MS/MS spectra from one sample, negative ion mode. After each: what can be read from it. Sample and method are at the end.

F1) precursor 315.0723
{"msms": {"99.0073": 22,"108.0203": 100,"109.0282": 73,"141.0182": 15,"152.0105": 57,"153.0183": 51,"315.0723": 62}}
Tentative composition C13H15O9-. This spectrum alone may not be enough to confirm it.

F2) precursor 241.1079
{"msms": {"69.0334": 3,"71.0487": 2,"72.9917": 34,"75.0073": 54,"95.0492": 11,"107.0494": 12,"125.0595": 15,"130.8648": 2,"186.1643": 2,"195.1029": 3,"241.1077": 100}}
Tentative composition C12H17O5-.

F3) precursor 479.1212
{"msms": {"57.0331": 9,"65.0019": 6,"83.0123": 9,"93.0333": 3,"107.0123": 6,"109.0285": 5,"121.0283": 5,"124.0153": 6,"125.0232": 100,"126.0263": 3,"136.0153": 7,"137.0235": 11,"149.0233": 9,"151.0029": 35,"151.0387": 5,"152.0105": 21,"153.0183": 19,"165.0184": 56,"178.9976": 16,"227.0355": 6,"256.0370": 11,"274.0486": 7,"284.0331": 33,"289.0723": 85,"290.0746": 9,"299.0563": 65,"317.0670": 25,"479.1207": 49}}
Tentative formulas, best first: C23H19N4O8- 0.12. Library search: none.

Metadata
Instrument: Q Exactive Orbitrap
